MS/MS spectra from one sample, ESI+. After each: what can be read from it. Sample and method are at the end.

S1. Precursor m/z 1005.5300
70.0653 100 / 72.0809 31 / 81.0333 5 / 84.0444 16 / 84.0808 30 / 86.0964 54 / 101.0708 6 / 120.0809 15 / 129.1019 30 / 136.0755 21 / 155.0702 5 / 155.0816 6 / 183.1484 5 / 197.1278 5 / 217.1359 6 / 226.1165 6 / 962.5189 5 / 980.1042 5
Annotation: By mass alone: 155.0816 C7H11N2O2+, 136.0755 C8H10NO+, 129.1019 C6H13N2O+, 120.0809 C8H10N+, 101.0708 C4H9N2O+, 86.0964 C5H12N+, 84.0808 C5H10N+, 84.0444 C4H6NO+, 72.0809 C4H10N+, 70.0653 C4H8N+. No formula scored well. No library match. tR 247 s.

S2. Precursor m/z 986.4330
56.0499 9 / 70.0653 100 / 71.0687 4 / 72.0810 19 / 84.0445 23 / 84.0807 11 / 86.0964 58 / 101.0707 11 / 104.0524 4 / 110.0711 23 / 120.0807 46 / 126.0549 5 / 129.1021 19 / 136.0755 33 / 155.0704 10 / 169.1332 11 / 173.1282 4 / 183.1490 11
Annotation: By mass alone: 155.0704 C8H11O3+, 136.0755 C8H10NO+, 129.1021 C6H13N2O+, 120.0807 C8H10N+, 110.0711 C5H8N3+, 101.0707 C4H9N2O+, 86.0964 C5H12N+, 84.0807 C5H10N+, 84.0445 C4H6NO+, 72.0810 C4H10N+, 70.0653 C4H8N+, 56.0499 C3H6N+. No formula scored well. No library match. tR 278 s.

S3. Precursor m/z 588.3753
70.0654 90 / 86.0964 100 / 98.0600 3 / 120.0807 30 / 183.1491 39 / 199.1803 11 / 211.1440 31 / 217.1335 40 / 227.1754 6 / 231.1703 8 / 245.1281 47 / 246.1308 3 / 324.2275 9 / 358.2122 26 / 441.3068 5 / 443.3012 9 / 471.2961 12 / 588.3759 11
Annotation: Tentatively CCC(C)C(NC(=O)C1CCCN1C(=O)C(N)Cc1ccccc1)C(=O)NC(CC(C)C)C(=O)NC(C(=O)O)C(C)C or a related isomer (C31H49N5O6, [M+H]+). Likely class: Polypeptides. tR 225 s.
Assigned peaks: 70.0654: C4H8N+ | 86.0964: C5H12N+ | 120.0807: C8H10N+ | 183.1491: C10H19N2O+ | 199.1803: C11H23N2O+ | 211.1440: C11H19N2O2+ | 217.1335: C13H17N2O+ | 227.1754: C12H23N2O2+ | 231.1703: C11H23N2O3+ | 245.1281: C14H17N2O2+ | 324.2275: C17H30N3O3+ | 358.2122: C20H28N3O3+ | 441.3068: C22H41N4O5+ | 443.3012: C25H39N4O3+ | 471.2961: C26H39N4O4+ | 588.3759: precursor
Structure candidates for C31H49N5O6 [M+H]+, most likely first: CCC(C)C(NC(=O)C(NC(=O)C1CCCN1C(=O)C(N)Cc1ccccc1)C(C)CC)C(=O)NC(C(=O)O)C(C)C, p=30% | CCC(C)C(NC(=O)C1CCCN1C(=O)C(N)Cc1ccccc1)C(=O)NC(CC(C)C)C(=O)NC(C(=O)O)C(C)C, p=8% | something else, p=62%

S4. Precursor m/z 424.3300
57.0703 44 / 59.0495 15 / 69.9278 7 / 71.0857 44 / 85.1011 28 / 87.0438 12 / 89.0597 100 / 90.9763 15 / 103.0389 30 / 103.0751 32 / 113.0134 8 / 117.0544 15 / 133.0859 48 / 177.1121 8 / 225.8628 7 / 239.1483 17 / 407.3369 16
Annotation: By mass alone: 133.0859 C6H13O3+, 117.0544 C5H9O3+, 103.0751 C5H11O2+, 103.0389 C4H7O3+, 89.0597 C4H9O2+, 87.0438 C4H7O2+, 85.1011 C6H13+, 71.0857 C5H11+, 59.0495 C3H7O+, 57.0703 C4H9+. No formula scored well. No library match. tR 397 s.

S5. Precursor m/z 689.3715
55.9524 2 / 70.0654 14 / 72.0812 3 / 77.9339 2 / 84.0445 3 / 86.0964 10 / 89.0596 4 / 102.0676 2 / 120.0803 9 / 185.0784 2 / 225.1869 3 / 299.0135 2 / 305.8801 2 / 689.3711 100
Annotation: By mass alone: 120.0803 C8H10N+, 89.0596 C4H9O2+, 86.0964 C5H12N+, 84.0445 C4H6NO+, 72.0812 C4H10N+, 70.0654 C4H8N+. No formula scored well. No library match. tR 259 s.

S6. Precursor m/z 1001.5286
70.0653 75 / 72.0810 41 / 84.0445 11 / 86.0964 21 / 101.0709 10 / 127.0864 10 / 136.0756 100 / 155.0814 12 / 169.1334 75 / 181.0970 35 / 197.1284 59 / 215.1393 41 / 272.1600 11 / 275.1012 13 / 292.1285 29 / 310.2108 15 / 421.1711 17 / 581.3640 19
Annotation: [M+H]+ of C47H72N10O14; probably CC(C)CC(NC(=O)C(NC(=O)C1CCCN1C(=O)C(CCC(=O)O)NC(=O)C(CCC(N)=O)NC(=O)C(N)Cc1ccc(O)cc1)C(C)C)C(=O)NCC(=O)N1CCCC1C(=O)NC(C(=O)O)C(C)C or a near isomer. tR 194 s.
Assigned peaks: 70.0653: C4H8N+ | 72.0810: C4H10N+ | 84.0445: C4H6NO+ | 86.0964: C5H12N+ | 101.0709: C4H9N2O+ | 127.0864: C6H11N2O+ | 136.0756: C8H10NO+ | 155.0814: C7H11N2O2+ | 169.1334: C9H17N2O+ | 181.0970: C9H13N2O2+ | 197.1284: C10H17N2O2+ | 215.1393: C10H19N2O3+ | 272.1600: C12H22N3O4+ | 292.1285: C14H18N3O4+
Structure candidates for C47H72N10O14 [M+H]+, most likely first: CC(C)CC(NC(=O)C(NC(=O)C1CCCN1C(=O)C(CCC(=O)O)NC(=O)C(CCC(N)=O)NC(=O)C(N)Cc1ccc(O)cc1)C(C)C)C(=O)NCC(=O)N1CCCC1C(=O)NC(C(=O)O)C(C)C, p=73% | something else, p=27%

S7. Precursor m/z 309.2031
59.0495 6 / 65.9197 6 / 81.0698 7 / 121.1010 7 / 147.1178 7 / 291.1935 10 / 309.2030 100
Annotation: Tentative composition C16H30NaO4+. tR 276 s.
Assigned peaks: 59.0495: C3H7O+ | 81.0698: C6H9+ | 121.1010: C9H13+ | 291.1935: C16H28NaO3+ loss of H2O | 309.2030: precursor

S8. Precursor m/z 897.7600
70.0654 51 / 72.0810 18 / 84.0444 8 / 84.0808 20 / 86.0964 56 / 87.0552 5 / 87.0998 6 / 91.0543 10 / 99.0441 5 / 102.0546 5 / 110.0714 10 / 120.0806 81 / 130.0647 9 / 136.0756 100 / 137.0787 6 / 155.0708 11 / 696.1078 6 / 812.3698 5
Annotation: By mass alone: 155.0708 C8H11O3+, 136.0756 C8H10NO+, 130.0647 C9H8N+, 120.0806 C8H10N+, 102.0546 C4H8NO2+, 91.0543 C7H7+, 87.0552 C3H7N2O+, 86.0964 C5H12N+, 84.0808 C5H10N+, 84.0444 C4H6NO+, 72.0810 C4H10N+, 70.0654 C4H8N+. No formula scored well. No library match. tR 307 s.

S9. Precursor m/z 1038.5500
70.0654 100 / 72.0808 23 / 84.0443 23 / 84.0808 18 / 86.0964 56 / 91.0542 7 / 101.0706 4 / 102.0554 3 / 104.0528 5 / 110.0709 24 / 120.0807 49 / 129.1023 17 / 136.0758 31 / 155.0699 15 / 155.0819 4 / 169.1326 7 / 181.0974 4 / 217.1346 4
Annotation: By mass alone: 136.0758 C8H10NO+, 129.1023 C6H13N2O+, 120.0807 C8H10N+, 110.0709 C5H8N3+, 91.0542 C7H7+, 86.0964 C5H12N+, 84.0808 C5H10N+, 84.0443 C4H6NO+, 72.0808 C4H10N+, 70.0654 C4H8N+. No formula scored well. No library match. tR 275 s.

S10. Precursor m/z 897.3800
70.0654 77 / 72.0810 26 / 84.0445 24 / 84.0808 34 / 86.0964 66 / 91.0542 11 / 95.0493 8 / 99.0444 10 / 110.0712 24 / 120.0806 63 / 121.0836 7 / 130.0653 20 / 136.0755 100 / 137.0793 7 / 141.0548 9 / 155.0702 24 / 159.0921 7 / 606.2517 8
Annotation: By mass alone: 159.0921 C10H11N2+, 155.0702 C8H11O3+, 141.0548 C7H9O3+, 136.0755 C8H10NO+, 130.0653 C9H8N+, 120.0806 C8H10N+, 110.0712 C5H8N3+, 99.0444 C5H7O2+, 95.0493 C6H7O+, 91.0542 C7H7+, 86.0964 C5H12N+, 84.0808 C5H10N+, 84.0445 C4H6NO+, 72.0810 C4H10N+, 70.0654 C4H8N+. No formula scored well. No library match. tR 312 s.

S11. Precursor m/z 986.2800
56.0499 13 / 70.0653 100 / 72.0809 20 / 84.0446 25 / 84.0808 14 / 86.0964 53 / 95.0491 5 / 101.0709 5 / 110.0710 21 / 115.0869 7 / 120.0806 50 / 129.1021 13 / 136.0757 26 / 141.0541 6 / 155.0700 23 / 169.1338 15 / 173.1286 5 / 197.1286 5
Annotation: By mass alone: 169.1338 C9H17N2O+, 155.0700 C8H11O3+, 136.0757 C8H10NO+, 129.1021 C6H13N2O+, 120.0806 C8H10N+, 115.0869 C5H11N2O+, 110.0710 C5H8N3+, 86.0964 C5H12N+, 84.0808 C5H10N+, 84.0446 C4H6NO+, 72.0809 C4H10N+, 70.0653 C4H8N+, 56.0499 C3H6N+. No formula scored well. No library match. tR 285 s.

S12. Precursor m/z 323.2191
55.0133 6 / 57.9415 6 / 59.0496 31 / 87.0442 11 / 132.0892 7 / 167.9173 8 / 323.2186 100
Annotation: Tentative composition C17H32NaO4+. Another ion of the same compound would help confirm this. tR 313 s.
Assigned peaks: 59.0496: C3H7O+ | 87.0442: C4H7O2+ | 323.2186: precursor

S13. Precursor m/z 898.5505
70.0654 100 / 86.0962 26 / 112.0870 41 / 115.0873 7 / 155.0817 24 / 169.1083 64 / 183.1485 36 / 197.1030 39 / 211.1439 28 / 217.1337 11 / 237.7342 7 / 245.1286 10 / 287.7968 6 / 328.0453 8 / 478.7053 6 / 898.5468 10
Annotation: Tentatively CCC(C)C(NC(=O)C1CCCN1C(=O)C(Cc1ccccc1)NC(=O)C1CCCN1C(=O)CNC(=O)C(N)CCCN=C(N)N)C(=O)NC(CC(C)C)C(=O)NC(C(=O)O)C(C)C or a related isomer (C44H71N11O9, [M+H]+). tR 218 s.
Assigned peaks: 70.0654: C4H8N+ | 86.0962: C5H12N+ | 112.0870: C5H10N3+ | 115.0873: C5H11N2O+ | 155.0817: C7H11N2O2+ | 169.1083: C7H13N4O+ | 183.1485: C10H19N2O+ | 197.1030: C8H13N4O2+ | 211.1439: C11H19N2O2+ | 217.1337: C13H17N2O+ | 245.1286: C14H17N2O2+ | 898.5468: precursor
Structure candidates for C44H71N11O9 [M+H]+, most likely first: CCC(C)C(NC(=O)C1CCCN1C(=O)C(Cc1ccccc1)NC(=O)C1CCCN1C(=O)CNC(=O)C(N)CCCN=C(N)N)C(=O)NC(CC(C)C)C(=O)NC(C(=O)O)C(C)C, p=15% | CCC(C)C(NC(=O)C(NC(=O)C1CCCN1C(=O)C(Cc1ccccc1)NC(=O)C1CCCN1C(=O)CNC(=O)C(N)CCCN=C(N)N)C(C)CC)C(=O)NC(C(=O)O)C(C)C, p=4% | CC(C)CC(NC(=O)C(CC(C)C)NC(=O)C1CCCN1C(=O)C(Cc1ccccc1)NC(=O)C1CCCN1C(=O)CNC(=O)C(N)CCCN=C(N)N)C(=O)NC(C(=O)O)C(C)C (in silico), p=3% | something else, p=78%

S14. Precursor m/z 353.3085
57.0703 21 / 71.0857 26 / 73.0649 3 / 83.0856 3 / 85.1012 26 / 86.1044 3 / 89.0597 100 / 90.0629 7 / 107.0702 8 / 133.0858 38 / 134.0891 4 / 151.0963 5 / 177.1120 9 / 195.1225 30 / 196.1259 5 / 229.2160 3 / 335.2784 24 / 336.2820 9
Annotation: C18H42NO5+; most likely C18H38O5 as [M+NH4]+. No structure assigned. What was isolated is the M+1 isotope of that ion. tR 372 s.

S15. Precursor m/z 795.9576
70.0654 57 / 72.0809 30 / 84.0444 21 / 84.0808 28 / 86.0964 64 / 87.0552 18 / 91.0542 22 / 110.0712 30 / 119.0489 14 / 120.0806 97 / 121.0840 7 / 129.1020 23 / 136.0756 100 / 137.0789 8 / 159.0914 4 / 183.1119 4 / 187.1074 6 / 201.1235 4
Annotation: By mass alone: 136.0756 C8H10NO+, 129.1020 C6H13N2O+, 120.0806 C8H10N+, 110.0712 C5H8N3+, 91.0542 C7H7+, 87.0552 C3H7N2O+, 86.0964 C5H12N+, 84.0808 C5H10N+, 84.0444 C4H6NO+, 72.0809 C4H10N+, 70.0654 C4H8N+. No formula scored well. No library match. tR 257 s.

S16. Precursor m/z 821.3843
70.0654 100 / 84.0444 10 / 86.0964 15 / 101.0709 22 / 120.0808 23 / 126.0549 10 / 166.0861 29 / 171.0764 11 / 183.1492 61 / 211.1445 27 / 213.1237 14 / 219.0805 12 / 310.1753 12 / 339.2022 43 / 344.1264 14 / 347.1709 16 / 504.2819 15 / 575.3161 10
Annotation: Tentatively CCC(C)C(NC(=O)C1CCCN1C(=O)C(CCSC)NC(=O)C(N)CC(=O)O)C(=O)NC(CCC(N)=O)C(=O)NC(C)C(=O)NC(Cc1ccccc1)C(=O)O or a related isomer (C37H56N8O11S, [M+H]+). Likely class: Carboxylic acids and derivatives. tR 204 s.
Assigned peaks: 70.0654: C4H8N+ | 84.0444: C4H6NO+ | 86.0964: C5H12N+ | 101.0709: C4H9N2O+ | 120.0808: C8H10N+ | 126.0549: C6H8NO2+ | 171.0764: C7H11N2O3+ | 183.1492: C10H19N2O+ | 310.1753: C15H24N3O4+
Structure candidates for C37H56N8O11S [M+H]+, most likely first: CCC(C)C(NC(=O)C1CCCN1C(=O)C(CCSC)NC(=O)C(N)CC(=O)O)C(=O)NC(CCC(N)=O)C(=O)NC(C)C(=O)NC(Cc1ccccc1)C(=O)O, p=20% | something else, p=80%

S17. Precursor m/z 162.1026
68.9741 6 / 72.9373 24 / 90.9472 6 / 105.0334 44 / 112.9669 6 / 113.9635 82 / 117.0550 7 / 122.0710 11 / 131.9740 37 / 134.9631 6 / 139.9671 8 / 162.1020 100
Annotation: Tentative composition C9H12N3+. The call may need more than this one scan. tR 478 s.

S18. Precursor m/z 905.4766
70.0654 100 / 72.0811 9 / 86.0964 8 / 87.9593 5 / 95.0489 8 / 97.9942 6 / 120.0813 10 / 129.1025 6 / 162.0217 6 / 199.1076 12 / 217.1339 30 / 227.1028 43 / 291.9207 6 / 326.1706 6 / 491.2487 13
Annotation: Tentatively CC(NC(=O)C(N)C(C)C)C(=O)N1CCCC1C(=O)NC(Cc1ccccc1)C(=O)N1CCCC1C(=O)NC(CCC(=O)O)C(=O)NC(C(=O)NC(Cc1ccccc1)C(=O)O)C(C)C or a related isomer (C46H64N8O11, [M+H]+). Likely class: Carboxylic acids and derivatives. tR 231 s.
Assigned peaks: 70.0654: C4H8N+ | 72.0811: C4H10N+ | 86.0964: C5H12N+ | 95.0489: C6H7O+ | 120.0813: C8H10N+ | 129.1025: C6H13N2O+ | 199.1076: C9H15N2O3+ | 217.1339: C13H17N2O+
Structure candidates for C46H64N8O11 [M+H]+, most likely first: CC(NC(=O)C(N)C(C)C)C(=O)N1CCCC1C(=O)NC(Cc1ccccc1)C(=O)N1CCCC1C(=O)NC(CCC(=O)O)C(=O)NC(C(=O)NC(Cc1ccccc1)C(=O)O)C(C)C, p=33% | CC(NC(=O)C(NC(=O)C(N)Cc1ccccc1)C(C)C)C(=O)N1CCCC1C(=O)NC(Cc1ccccc1)C(=O)N1CCCC1C(=O)NC(CCC(=O)O)C(=O)NC(C(=O)O)C(C)C, p=4% | something else, p=63%

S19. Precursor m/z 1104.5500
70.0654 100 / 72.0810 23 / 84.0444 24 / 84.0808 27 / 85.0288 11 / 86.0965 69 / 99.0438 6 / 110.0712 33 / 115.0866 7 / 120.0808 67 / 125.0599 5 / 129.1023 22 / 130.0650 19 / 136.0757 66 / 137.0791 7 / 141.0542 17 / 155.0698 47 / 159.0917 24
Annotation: By mass alone: 159.0917 C10H11N2+, 136.0757 C8H10NO+, 130.0650 C9H8N+, 129.1023 C6H13N2O+, 125.0599 C7H9O2+, 120.0808 C8H10N+, 115.0866 C5H11N2O+, 110.0712 C5H8N3+, 99.0438 C5H7O2+, 86.0965 C5H12N+, 85.0288 C4H5O2+, 84.0808 C5H10N+, 84.0444 C4H6NO+, 72.0810 C4H10N+, 70.0654 C4H8N+. No formula scored well. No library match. tR 302 s.

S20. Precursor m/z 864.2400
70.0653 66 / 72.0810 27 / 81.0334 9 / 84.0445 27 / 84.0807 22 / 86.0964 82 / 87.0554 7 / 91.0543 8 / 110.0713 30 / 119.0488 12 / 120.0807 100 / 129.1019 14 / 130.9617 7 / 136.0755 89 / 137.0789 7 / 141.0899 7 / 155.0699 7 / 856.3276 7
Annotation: By mass alone: 136.0755 C8H10NO+, 120.0807 C8H10N+, 110.0713 C5H8N3+, 91.0543 C7H7+, 87.0554 C3H7N2O+, 86.0964 C5H12N+, 84.0807 C5H10N+, 84.0445 C4H6NO+, 81.0334 C5H5O+, 72.0810 C4H10N+, 70.0653 C4H8N+. No formula scored well. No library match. tR 279 s.

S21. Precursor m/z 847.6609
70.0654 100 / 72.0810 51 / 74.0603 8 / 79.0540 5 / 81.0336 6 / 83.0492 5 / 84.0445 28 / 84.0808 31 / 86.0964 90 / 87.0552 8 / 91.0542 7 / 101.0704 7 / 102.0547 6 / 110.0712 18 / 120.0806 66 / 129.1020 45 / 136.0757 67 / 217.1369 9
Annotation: By mass alone: 136.0757 C8H10NO+, 129.1020 C6H13N2O+, 120.0806 C8H10N+, 110.0712 C5H8N3+, 102.0547 C4H8NO2+, 101.0704 C4H9N2O+, 91.0542 C7H7+, 87.0552 C3H7N2O+, 86.0964 C5H12N+, 84.0808 C5H10N+, 84.0445 C4H6NO+, 83.0492 C5H7O+, 81.0336 C5H5O+, 79.0540 C6H7+, 74.0603 C3H8NO+, 72.0810 C4H10N+, 70.0654 C4H8N+. No formula scored well. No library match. tR 259 s.

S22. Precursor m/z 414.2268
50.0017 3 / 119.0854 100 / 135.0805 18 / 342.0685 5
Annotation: Tentative composition C24H32NO5+. tR 386 s.
Assigned peaks: 119.0854: C9H11+ | 135.0805: C9H11O+

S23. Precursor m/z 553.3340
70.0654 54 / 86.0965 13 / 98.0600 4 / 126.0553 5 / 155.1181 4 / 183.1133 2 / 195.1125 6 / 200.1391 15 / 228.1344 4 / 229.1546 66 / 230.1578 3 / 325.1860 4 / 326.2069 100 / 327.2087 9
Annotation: Tentatively CCC(C)C(NC(=O)C(N)CC(N)=O)C(=O)N1CCCC1C(=O)N1CCCC1C(=O)NC(CC(C)C)C(=O)O or a related isomer (C26H44N6O7, [M+H]+). Likely class: Polypeptides. tR 182 s.
Assigned peaks: 70.0654: C4H8N+ | 86.0965: C5H12N+ | 98.0600: C5H8NO+ | 126.0553: C6H8NO2+ | 155.1181: C8H15N2O+ | 195.1125: C10H15N2O2+ | 200.1391: C9H18N3O2+ | 229.1546: C11H21N2O3+ | 326.2069: C16H28N3O4+
Structure candidates for C26H44N6O7 [M+H]+, most likely first: CCC(C)C(NC(=O)C(N)CC(N)=O)C(=O)N1CCCC1C(=O)N1CCCC1C(=O)NC(CC(C)C)C(=O)O, p=30% | CCC(C)C(NC(=O)C1CCCN1C(=O)C1CCCN1C(=O)C(NC(=O)C(N)CC(N)=O)C(C)CC)C(=O)O (in silico), p=10% | something else, p=60%

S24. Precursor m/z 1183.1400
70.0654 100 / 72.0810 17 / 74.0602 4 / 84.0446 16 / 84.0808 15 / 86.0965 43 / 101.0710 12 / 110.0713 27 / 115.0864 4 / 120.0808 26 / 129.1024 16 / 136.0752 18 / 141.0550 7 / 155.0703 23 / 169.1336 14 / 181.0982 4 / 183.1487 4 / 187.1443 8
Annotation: By mass alone: 169.1336 C9H17N2O+, 155.0703 C8H11O3+, 141.0550 C7H9O3+, 129.1024 C6H13N2O+, 120.0808 C8H10N+, 110.0713 C5H8N3+, 101.0710 C4H9N2O+, 86.0965 C5H12N+, 84.0808 C5H10N+, 84.0446 C4H6NO+, 72.0810 C4H10N+, 70.0654 C4H8N+. No formula scored well. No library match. tR 277 s.

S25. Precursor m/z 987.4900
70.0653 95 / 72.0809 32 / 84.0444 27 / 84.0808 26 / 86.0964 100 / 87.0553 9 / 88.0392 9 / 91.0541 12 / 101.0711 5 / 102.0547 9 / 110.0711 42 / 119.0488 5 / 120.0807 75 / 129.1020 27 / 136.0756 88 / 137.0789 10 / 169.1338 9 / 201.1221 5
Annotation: By mass alone: 169.1338 C9H17N2O+, 136.0756 C8H10NO+, 129.1020 C6H13N2O+, 120.0807 C8H10N+, 110.0711 C5H8N3+, 102.0547 C4H8NO2+, 101.0711 C4H9N2O+, 91.0541 C7H7+, 88.0392 C3H6NO2+, 87.0553 C3H7N2O+, 86.0964 C5H12N+, 84.0808 C5H10N+, 84.0444 C4H6NO+, 72.0809 C4H10N+, 70.0653 C4H8N+. No formula scored well. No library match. tR 259 s.

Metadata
Sample origin: Homo sapiens
Instrument: Q Exactive
Preparation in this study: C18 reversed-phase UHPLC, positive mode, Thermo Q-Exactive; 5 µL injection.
This injection: time: 10:00; method: C18 reversed-phase, positive mode, Q Exactive
Dataset: SEED - - part 1 Jan 2018
Repository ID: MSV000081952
